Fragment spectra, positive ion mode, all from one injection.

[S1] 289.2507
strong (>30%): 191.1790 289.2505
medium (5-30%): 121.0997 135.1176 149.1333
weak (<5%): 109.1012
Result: Ion formula probably C20H33O+. This scan alone may not settle the call. RT = 2.1 min.
Peaks: 289.2505: precursor | 191.1790: C14H23+ (C6H10O lost)

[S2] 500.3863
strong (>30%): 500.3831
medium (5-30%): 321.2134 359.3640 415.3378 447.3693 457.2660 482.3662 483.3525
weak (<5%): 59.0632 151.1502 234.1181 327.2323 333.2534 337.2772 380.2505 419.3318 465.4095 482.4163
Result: Precursor loses C2H8NO4P to 359.3640. RT = 2.5 min

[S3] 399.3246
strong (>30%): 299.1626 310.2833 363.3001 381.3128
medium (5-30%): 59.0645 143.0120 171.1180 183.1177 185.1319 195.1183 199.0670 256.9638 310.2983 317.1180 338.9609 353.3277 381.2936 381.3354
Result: Ion formula probably C27H43O2+. RT = 1.9 min

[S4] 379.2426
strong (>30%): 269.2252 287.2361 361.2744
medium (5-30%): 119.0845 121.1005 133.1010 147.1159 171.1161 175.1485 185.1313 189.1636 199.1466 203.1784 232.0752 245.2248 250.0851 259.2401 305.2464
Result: Low-mass fragments fit 171.1161 C13H15+, 147.1159 C11H15+, 133.1010 C10H13+, 121.1005 C9H13+, 119.0845 C9H11+. RT = 2.2 min

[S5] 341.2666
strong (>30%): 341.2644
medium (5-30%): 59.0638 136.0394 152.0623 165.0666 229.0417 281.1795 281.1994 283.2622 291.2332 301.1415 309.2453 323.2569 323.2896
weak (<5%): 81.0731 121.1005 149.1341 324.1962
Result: Ion formula probably C18H38NaO4+. Another ion of the same compound would help confirm this. RT = 1.8 min

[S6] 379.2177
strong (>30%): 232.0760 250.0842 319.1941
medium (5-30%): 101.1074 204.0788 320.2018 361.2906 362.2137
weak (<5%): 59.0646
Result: Precursor loses C2H4O2 to 319.1941. Low-mass fragments fit 101.1074 C5H13N2+. RT = 1.9 min

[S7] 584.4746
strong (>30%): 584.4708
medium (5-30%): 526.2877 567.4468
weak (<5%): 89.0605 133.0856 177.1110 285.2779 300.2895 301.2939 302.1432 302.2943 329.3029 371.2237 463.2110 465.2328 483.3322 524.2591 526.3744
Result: [M+NH4]+ of C30H62O9; a weak lead is CCCCCCCCCCCCCCOCCOCCOCCOCCOCCOCCOCCOCCO or something close to it. Likely class: Organooxygen compounds. RT = 2.4 min.
Peaks: 584.4708: precursor | 567.4468: C30H63O9+ (NH3 lost) | 302.2943: C22H38+• | 302.1432: C10H24NO9+ | 300.2895: C18H38NO2+ | 285.2779: C18H37O2+ | 177.1110: C8H17O4+ | 133.0856: C6H13O3+ | 89.0605: C4H9O2+
Ranked candidates for C30H62O9 [M+NH4]+: CCCCCCCCCCCCCCOCCOCCOCCOCCOCCOCCOCCOCCO, p=0.56 | none of these, p=0.44

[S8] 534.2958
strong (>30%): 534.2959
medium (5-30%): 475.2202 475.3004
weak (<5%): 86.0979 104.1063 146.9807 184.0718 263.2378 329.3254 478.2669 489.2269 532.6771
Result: The ion is C24H50KNO7P+. Likely class: Glycerophospholipids. Another ion of the same compound would help confirm this. RT = 1.5 min.
Peaks: 534.2959: precursor | 478.2669: C21H46KNO6P+ (C3H4O lost) | 475.2202: C21H41KO7P+ (C3H9N lost) | 263.2378: C18H31O+ | 104.1063: C5H14NO+

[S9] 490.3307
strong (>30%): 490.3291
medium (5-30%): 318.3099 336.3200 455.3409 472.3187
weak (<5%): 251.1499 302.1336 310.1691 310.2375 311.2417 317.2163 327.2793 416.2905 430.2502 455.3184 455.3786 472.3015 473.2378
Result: Precursor loses H2O to 472.3187. RT = 2.3 min

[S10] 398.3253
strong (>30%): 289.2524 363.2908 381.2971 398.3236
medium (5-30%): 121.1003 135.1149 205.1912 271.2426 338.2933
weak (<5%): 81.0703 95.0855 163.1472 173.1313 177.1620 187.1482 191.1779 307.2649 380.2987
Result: C23H44NO4+; most likely C23H40O4 as [M+NH4]+. No structure assigned. Likely class: Glycerolipids. RT = 2.4 min.
Peaks: 398.3236: precursor | 381.2971: C23H41O4+ (NH3 lost) | 363.2908: C23H39O3+ (H2O + NH3 lost) | 289.2524: C20H33O+ | 271.2426: C20H31+ | 191.1779: C14H23+ | 173.1313: C13H17+ | 163.1472: C12H19+ | 121.1003: C9H13+ | 95.0855: C7H11+

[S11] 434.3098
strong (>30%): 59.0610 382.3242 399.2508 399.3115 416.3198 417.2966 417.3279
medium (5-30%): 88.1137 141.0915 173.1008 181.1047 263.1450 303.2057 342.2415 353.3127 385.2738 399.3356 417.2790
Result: Low-mass fragments fit 141.0915 C8H13O2+, 59.0610 C2H7N2+. RT = 1.4 min

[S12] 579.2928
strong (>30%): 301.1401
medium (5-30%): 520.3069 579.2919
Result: Ion formula probably C32H44NaO8+. RT = 1.9 min.
Peaks: 579.2919: precursor | 301.1401: C16H22NaO4+

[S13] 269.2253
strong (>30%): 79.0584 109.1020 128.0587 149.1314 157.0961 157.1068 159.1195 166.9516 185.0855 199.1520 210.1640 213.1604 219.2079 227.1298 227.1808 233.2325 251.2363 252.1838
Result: Low-mass fragments fit 149.1314 C11H17+, 109.1020 C8H13+. RT = 2.1 min

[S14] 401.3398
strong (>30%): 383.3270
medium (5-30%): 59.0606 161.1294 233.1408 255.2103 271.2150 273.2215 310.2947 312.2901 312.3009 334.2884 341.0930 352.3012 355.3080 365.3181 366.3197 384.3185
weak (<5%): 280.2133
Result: Precursor loses H2O to 383.3270. Low-mass fragments fit 59.0606 C2H7N2+. Candidate ion formulas, none certain: C22H45N2O4+ (score 0.18, explains 50%). RT = 2.6 min

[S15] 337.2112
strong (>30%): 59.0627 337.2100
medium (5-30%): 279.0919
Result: Ion formula probably C18H29N2O4+. Another ion of the same compound would help confirm this. Some main peaks are unassigned, so the spectrum may be mixed. RT = 1.5 min

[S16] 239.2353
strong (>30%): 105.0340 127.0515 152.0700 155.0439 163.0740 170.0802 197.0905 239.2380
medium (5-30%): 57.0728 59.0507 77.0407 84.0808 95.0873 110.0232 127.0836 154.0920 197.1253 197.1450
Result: Not annotated. RT = 2.6 min

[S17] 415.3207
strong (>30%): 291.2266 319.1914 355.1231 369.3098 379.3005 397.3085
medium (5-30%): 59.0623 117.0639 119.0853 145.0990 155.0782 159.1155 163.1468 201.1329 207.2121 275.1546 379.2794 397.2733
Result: Precursor loses H2O to 397.3085, 2 H2O to 379.3005. Low-mass fragments fit 119.0853 C9H11+. RT = 1.9 min

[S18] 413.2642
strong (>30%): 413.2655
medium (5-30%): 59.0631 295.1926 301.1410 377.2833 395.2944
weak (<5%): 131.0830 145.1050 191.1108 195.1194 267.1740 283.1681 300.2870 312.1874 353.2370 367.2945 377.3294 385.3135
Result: Not annotated. RT = 2.3 min

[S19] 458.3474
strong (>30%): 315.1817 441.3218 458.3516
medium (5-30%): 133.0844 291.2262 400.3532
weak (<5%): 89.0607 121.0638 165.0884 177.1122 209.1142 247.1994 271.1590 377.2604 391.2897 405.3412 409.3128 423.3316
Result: Precursor loses NH3 to 441.3218. RT = 1.5 min

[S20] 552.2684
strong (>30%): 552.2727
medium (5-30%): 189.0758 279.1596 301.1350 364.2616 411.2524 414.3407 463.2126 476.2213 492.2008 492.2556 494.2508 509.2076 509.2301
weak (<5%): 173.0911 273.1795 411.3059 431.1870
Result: Low-mass fragments fit 173.0911 C7H13N2O3+. RT = 1.5 min

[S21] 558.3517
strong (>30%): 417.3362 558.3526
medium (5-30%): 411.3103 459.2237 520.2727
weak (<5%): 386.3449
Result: Ion formula probably C29H53NO7P+. This scan alone may not settle the call. RT = 2.4 min.
Peaks: 558.3526: precursor | 417.3362: C27H45O3+

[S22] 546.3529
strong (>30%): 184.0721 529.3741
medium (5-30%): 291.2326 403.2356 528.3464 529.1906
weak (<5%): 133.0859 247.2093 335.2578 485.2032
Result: C28H53NO7P+; most likely C28H52NO7P as [M+H]+. No structure assigned. Likely class: Glycerophospholipids. RT = 1.4 min.
Peaks: 528.3464: C28H51NO6P+ (H2O lost) | 291.2326: C19H31O2+ | 184.0721: C5H15NO4P+

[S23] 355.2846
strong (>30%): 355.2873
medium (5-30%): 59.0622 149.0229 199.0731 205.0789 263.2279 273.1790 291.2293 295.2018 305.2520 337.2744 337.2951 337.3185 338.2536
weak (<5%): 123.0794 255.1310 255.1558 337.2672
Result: Precursor loses H2O to 337.2744. RT = 1.4 min

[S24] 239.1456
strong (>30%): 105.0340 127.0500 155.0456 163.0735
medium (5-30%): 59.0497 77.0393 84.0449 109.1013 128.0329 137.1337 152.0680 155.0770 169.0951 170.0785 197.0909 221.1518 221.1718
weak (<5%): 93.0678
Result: Low-mass fragments fit 109.1013 C8H13+, 77.0393 C6H5+, 59.0497 C3H7O+. RT = 1.4 min

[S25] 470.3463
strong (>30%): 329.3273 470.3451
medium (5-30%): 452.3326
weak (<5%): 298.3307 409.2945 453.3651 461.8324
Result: Ion formula probably C26H48NO6+. This scan alone may not settle the call. RT = 1.6 min.
Peaks: 470.3451: precursor | 409.2945: C24H41O5+ (C2H7NO lost)

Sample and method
Organism: Mus musculus
Genotype: wild type
Method: QTOF positive mode
Material: macrophages
Treatment: palmitate + oleate
Data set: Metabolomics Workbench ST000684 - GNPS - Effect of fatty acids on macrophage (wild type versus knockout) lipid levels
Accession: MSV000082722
